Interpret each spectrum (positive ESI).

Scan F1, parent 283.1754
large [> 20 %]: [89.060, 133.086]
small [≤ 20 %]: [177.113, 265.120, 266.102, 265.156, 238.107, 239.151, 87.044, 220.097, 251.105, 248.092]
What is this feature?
Candidate ion formulas, none certain: C12H27O7+ 0.72. If right, neutral C12H26O7, [M+H]+. Assuming C12H27O7+: fragments: 177.113 C8H17O4+, 133.086 C6H13O3+, 89.060 C4H9O2+. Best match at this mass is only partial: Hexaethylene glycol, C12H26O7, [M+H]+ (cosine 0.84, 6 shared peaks). Eluted at 191 s.

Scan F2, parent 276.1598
large [> 20 %]: [276.160 [C16H22NO3+ (precursor)]]
small [≤ 20 %]: [241.108, 172.112 [C12H14N+], 181.086 [C10H13O3+ loss of C6H9N], 188.144 [C13H18N+ loss of C3H4O3], 223.097, 113.060 [C6H9O2+], 258.150, 216.139 [C14H18NO+ loss of C2H4O2], 259.117, 258.040, 195.102 [C11H15O3+ loss of C5H7N], 145.089 [C10H11N+•], 177.091 [C11H13O2+ loss of C5H9NO], 187.136 [C13H17N+•], 167.071 [C9H11O3+], 163.076 [C10H11O2+], 155.071 [C8H11O3+]]
Identity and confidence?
Tentative composition C16H22NO3+. Eluted at 196 s.

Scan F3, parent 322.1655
large [> 20 %]: [322.166 [C17H24NO5+ (precursor)]]
small [≤ 20 %]: [278.212, 230.154 [C15H20NO+ loss of C2H4O4], 304.156 [C17H22NO4+ loss of H2O], 305.114, 276.160 [C16H22NO3+ loss of CH2O2], 276.124 [C15H18NO4+ loss of C2H6O], 272.112, 304.122, 111.044 [C6H7O2+], 304.192, 305.150, 138.128 [C9H16N+], 290.107, 124.076 [C7H10NO+], 258.150 [C16H20NO2+ loss of CH2O2 + H2O], 164.144 [C11H18N+], 97.065 [C6H9O+]]
What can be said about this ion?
Tentative composition C17H24NO5+. Eluted at 208 s.

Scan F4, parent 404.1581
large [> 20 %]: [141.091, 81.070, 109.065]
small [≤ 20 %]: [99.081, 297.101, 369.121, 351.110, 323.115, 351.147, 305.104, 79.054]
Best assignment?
Fragments with one fitting formula: 141.091 C8H13O2+, 109.065 C7H9O+, 99.081 C6H11O+, 81.070 C6H9+. Formula: undetermined. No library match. Eluted at 219 s.

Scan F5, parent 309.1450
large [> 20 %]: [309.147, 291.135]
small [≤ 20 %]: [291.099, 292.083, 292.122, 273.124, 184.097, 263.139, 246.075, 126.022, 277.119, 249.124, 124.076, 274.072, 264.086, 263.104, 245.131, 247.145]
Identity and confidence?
Mass differences fit H2O to 291.135, CH4O to 277.119, 2 H2O to 273.124, CH2O2 to 263.139. Fragments with one fitting formula: 124.076 C7H10NO+. Formula: undetermined. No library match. Eluted at 163 s.

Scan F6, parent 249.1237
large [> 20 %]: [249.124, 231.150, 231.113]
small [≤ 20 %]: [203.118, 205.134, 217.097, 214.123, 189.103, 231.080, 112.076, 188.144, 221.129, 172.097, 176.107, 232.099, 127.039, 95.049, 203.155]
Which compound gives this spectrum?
Tentative composition C13H17N2O3+. Eluted at 165 s.

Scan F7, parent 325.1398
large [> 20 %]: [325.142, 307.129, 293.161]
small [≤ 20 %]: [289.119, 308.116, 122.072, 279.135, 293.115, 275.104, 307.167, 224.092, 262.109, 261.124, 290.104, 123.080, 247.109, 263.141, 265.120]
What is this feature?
Mass differences fit H2O to 307.129, CH4O to 293.115, 2 H2O to 289.119, CH2O2 to 279.135. Fragments with one fitting formula: 122.072 C6H8N3+. Formula: undetermined. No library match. Eluted at 177 s.

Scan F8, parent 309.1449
large [> 20 %]: [277.071, 235.060 [C12H11O5+ loss of C3H10N2], 309.145 [C15H21N2O5+ (precursor)], 193.050 [C10H9O4+]]
small [≤ 20 %]: [277.119 [C14H17N2O4+ loss of CH4O], 151.039 [C8H7O3+], 291.134 [C15H19N2O4+ loss of H2O], 292.118 [C15H18NO5+ loss of NH3], 207.065 [C11H11O4+], 291.170, 249.126, 249.074, 235.108 [C12H15N2O3+ loss of C3H6O2], 246.113, 165.055, 264.123, 138.091, 263.139]
Which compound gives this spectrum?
Composition C15H21N2O5+; not identified further. A better scan would help confirm this. Eluted at 223 s.

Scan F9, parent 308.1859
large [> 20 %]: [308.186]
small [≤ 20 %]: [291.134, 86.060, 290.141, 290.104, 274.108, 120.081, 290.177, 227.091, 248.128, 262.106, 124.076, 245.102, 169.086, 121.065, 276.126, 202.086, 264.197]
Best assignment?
Tentative composition C17H26NO4+. Eluted at 208 s.

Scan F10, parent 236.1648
large [> 20 %]: [236.165 [C14H22NO2+ (precursor)], 91.054 [C7H7+], 101.060 [C5H9O2+], 144.102 [C7H14NO2+ loss of C7H8]]
small [≤ 20 %]: [204.122, 204.103, 218.119, 176.107 [C11H14NO+ loss of C3H8O], 218.082, 190.123, 176.070, 84.081, 105.034]
What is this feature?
Composition C14H22NO2+; not identified further. Eluted at 217 s.
Candidates, with the chance of each: benzyl-(4-methoxy-4-oxobutyl)-dimethylazanium, COC(=O)CCC[N+](C)(C)Cc1ccccc1 as [M]+, p=24%; 5-(1-phenylpropan-2-ylamino)pentanoic acid, CC(Cc1ccccc1)NCCCCC(=O)O as [M+H]+, p=5%; other, p=71%

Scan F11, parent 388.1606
large [> 20 %]: [89.060 [C4H9O2+], 133.086 [C6H13O3+], 371.228]
small [≤ 20 %]: [177.112 [C8H17O4+], 87.044 [C4H7O2+], 283.175, 221.139, 327.202]
Best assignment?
C17H26NO9+; most likely C17H22O9 as [M+NH4]+. No structure assigned. Eluted at 220 s.

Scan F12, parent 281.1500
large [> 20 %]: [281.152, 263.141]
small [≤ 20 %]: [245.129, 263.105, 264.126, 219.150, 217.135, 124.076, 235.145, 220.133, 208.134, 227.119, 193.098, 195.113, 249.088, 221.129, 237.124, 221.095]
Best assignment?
Mass differences fit H2O to 263.141, 2 H2O to 245.129. Fragments with one fitting formula: 124.076 C7H10NO+. Formula: undetermined. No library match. Eluted at 170 s.

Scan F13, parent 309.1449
large [> 20 %]: [309.146 [C15H21N2O5+ (precursor)], 291.134 [C15H19N2O4+ loss of H2O], 291.098]
small [≤ 20 %]: [265.155 [C14H21N2O3+ loss of CO2], 292.082, 231.114, 247.145 [C14H19N2O2+ loss of CH2O3], 273.124 [C15H17N2O3+ loss of 2 H2O], 277.119 [C14H17N2O4+ loss of CH4O], 292.119 [C15H18NO5+ loss of NH3], 263.139 [C14H19N2O3+ loss of CH2O2], 291.170, 230.118 [C14H16NO2+ loss of CH5NO3], 273.087, 162.092 [C10H12NO+], 249.125, 259.108 [C14H15N2O3+ loss of CH6O2], 248.128 [C14H18NO3+ loss of CH3NO2]]
What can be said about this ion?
Composition C15H21N2O5+; not identified further. A better scan would help confirm this. Eluted at 201 s.

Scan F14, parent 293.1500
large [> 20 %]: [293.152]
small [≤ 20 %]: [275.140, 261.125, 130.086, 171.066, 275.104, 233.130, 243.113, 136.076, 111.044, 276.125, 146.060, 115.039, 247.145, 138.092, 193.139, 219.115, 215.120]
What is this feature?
Mass differences fit H2O to 275.140, CH4O to 261.125, CH2O2 to 247.145, C2H4O2 to 233.130. Fragments with one fitting formula: 171.066 C8H11O4+, 138.092 C8H12NO+, 136.076 C8H10NO+, 130.086 C6H12NO2+, 115.039 C5H7O3+, 111.044 C6H7O2+. Often a marker: 136.076 (tyrosine immonium); isomers are possible. Formula: undetermined. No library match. Eluted at 205 s.

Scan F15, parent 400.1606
large [> 20 %]: [365.125, 347.114 [C18H19O7+ loss of 2 H2O + NH3], 383.136, 319.119 [C17H19O6+ loss of CH7NO3], 301.108 [C17H17O5+ loss of CH9NO4], 400.162 [C18H26NO9+ (precursor)], 255.100, 347.151, 273.113 [C16H17O4+], 337.130, 365.087, 365.162, 259.097 [C15H15O4+], 329.103 [C18H17O6+ loss of H9NO3], 301.144, 305.104, 287.092 [C16H15O5+]]
small [≤ 20 %]: [213.091 [C14H13O2+]]
Identity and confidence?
C18H26NO9+; most likely C18H22O9 as [M+NH4]+. No structure assigned. Eluted at 215 s.

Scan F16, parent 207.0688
large [> 20 %]: [147.048 [C6H11O2S+ loss of C2H4O2], 111.044 [C6H7O2+ loss of C2H8O2S], 84.057, 175.043 [C7H11O3S+ loss of CH4O]]
small [≤ 20 %]: [143.016 [C6H7O2S+ loss of C2H8O2], 207.068 [C8H15O4S+ (precursor)], 87.026 [C4H7S+], 97.029 [C5H5O2+], 157.032 [C7H9O2S+ loss of CH6O2], 83.049 [C5H7O+], 189.102, 129.037 [C6H9OS+ loss of C2H6O3], 192.112, 75.044 [C3H7O2+], 99.044 [C5H7O2+], 113.060 [C6H9O2+ loss of C2H6O2S], 85.011 [C4H5S+], 81.034 [C5H5O+]]
Which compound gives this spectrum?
C8H15O4S+; most likely C8H14O4S as [M+H]+. No structure assigned. Eluted at 176 s.

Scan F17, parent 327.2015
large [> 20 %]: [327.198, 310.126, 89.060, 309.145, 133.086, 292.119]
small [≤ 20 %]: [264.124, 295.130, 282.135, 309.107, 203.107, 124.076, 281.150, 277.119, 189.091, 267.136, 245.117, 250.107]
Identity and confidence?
Fragments with one fitting formula: 133.086 C6H13O3+, 124.076 C7H10NO+, 89.060 C4H9O2+. Often a marker: 133.086 (polyethylene glycol unit), 89.060 (polyethylene glycol unit); isomers are possible. Formula: undetermined. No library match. Eluted at 209 s.

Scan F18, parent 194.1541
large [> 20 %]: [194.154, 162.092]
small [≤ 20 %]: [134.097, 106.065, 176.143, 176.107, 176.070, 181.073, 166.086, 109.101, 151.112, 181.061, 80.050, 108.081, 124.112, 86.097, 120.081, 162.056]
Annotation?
C12H20NO+; most likely C12H19NO as [M+H]+. No structure assigned. Eluted at 178 s.

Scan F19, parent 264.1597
large [> 20 %]: [264.160 [C15H22NO3+ (precursor)]]
small [≤ 20 %]: [246.112, 246.152, 190.123 [C12H16NO+ loss of C3H6O2], 169.086 [C9H13O3+ loss of C6H9N], 232.097, 218.118 [C13H16NO2+ loss of C2H6O], 204.102 [C12H14NO2+ loss of C3H8O], 156.102 [C8H14NO2+], 232.153, 214.106, 102.092 [C5H12NO+], 229.108, 211.097, 132.081 [C9H10N+], 178.087 [C10H12NO2+ loss of C5H10O], 183.101 [C10H15O3+ loss of C5H7N], 232.116]
Annotation?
C15H22NO3+; most likely C15H21NO3 as [M+H]+. No structure assigned. Eluted at 182 s.

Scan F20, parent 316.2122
large [> 20 %]: [102.092 [C5H12NO+], 123.117 [C9H15+]]
small [≤ 20 %]: [281.095, 299.104, 235.092, 263.085, 81.070 [C6H9+], 281.131, 253.102, 84.081 [C5H10N+], 263.121, 115.039 [C5H7O3+], 221.077, 128.107 [C7H14NO+], 217.082, 189.091, 298.119, 193.083]
Identity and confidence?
C16H30NO5+; most likely C16H29NO5 as [M+H]+. No structure assigned. Eluted at 214 s.
Candidates for C16H29NO5 [M+H]+, with the chance of each: COC(=O)CCC(=O)OCCN1C(C)(C)CC(O)CC1(C)C, p=8%; C=C(CC(=O)OC)OOCCN1C(C)(C)CC(O)CC1(C)C, p=3%; other, p=89%

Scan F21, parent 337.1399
large [> 20 %]: [337.140 [C16H21N2O6+ (precursor)], 319.129 [C16H19N2O5+ loss of H2O]]
small [≤ 20 %]: [305.114 [C15H17N2O5+ loss of CH4O], 319.166, 301.118 [C16H17N2O4+ loss of 2 H2O], 287.140, 305.151, 291.134 [C15H19N2O4+ loss of CH2O2], 320.116, 277.119 [C14H17N2O4+ loss of C2H4O2], 259.108 [C14H15N2O3+ loss of C2H6O3], 287.103 [C15H15N2O4+ loss of CH6O2], 292.117 [C15H18NO5+ loss of CH3NO], 273.122, 166.050 [C8H8NO3+], 275.140 [C15H19N2O3+ loss of CH2O3], 263.104 [C13H15N2O4+ loss of C3H6O2], 293.151 [C15H21N2O4+ loss of CO2]]
What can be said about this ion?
Tentative composition C16H21N2O6+. Eluted at 203 s.

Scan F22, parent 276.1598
large [> 20 %]: [276.160 [C16H22NO3+ (precursor)]]
small [≤ 20 %]: [241.108, 184.097 [C9H14NO3+ loss of C7H8], 223.097, 262.035, 258.151, 172.112 [C12H14N+], 181.086 [C10H13O3+ loss of C6H9N], 146.012, 113.060 [C6H9O2+], 188.143 [C13H18N+ loss of C3H4O3], 84.045 [C4H6NO+], 216.138 [C14H18NO+ loss of C2H4O2], 259.116, 99.044 [C5H7O2+], 111.044 [C6H7O2+], 177.091 [C11H13O2+ loss of C5H9NO], 195.102 [C11H15O3+ loss of C5H7N]]
Annotation?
Tentative composition C16H22NO3+. A better scan would help confirm this. Eluted at 176 s.

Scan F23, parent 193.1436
large [> 20 %]: [117.091 [C6H13O2+ loss of C3H8O2], 105.070 [C8H9+ loss of CH12O4]]
small [≤ 20 %]: [120.053, 122.097, 133.065, 119.049, 176.107, 147.081, 119.086, 175.088, 99.080 [C6H11O+ loss of C3H10O3], 150.055, 133.101, 91.054 [C7H7+], 151.076, 165.091, 175.073, 148.076]
Best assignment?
C9H21O4+; most likely C9H20O4 as [M+H]+. No structure assigned. Eluted at 213 s.

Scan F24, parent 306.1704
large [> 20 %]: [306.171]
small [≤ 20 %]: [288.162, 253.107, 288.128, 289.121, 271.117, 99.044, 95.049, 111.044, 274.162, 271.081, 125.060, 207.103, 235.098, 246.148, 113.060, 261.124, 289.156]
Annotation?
Tentative composition C17H24NO4+. Eluted at 173 s.

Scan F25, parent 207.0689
large [> 20 %]: [147.048 [C6H11O2S+ loss of C2H4O2], 175.043 [C7H11O3S+ loss of CH4O], 111.044 [C6H7O2+ loss of C2H8O2S], 84.057, 143.016 [C6H7O2S+ loss of C2H8O2]]
small [≤ 20 %]: [87.026 [C4H7S+], 85.011 [C4H5S+], 97.029 [C5H5O2+], 113.060 [C6H9O2+ loss of C2H6O2S], 81.034 [C5H5O+], 83.049 [C5H7O+], 113.006 [C5H5OS+ loss of C3H10O3], 99.044 [C5H7O2+], 115.021 [C5H7OS+ loss of C3H8O3], 75.044 [C3H7O2+], 157.032 [C7H9O2S+ loss of CH6O2], 163.087, 189.102]
What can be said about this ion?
C8H15O4S+; most likely C8H14O4S as [M+H]+. No structure assigned. Eluted at 164 s.

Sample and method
Mass spectrometer: Q Exactive
Preparation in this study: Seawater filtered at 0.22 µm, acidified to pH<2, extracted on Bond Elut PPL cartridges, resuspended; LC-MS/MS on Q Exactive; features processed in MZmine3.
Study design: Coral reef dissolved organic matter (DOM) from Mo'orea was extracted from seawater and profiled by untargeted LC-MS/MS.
Method: Q Exactive LC-MS/MS, PPL extract
Run type: standard
Title: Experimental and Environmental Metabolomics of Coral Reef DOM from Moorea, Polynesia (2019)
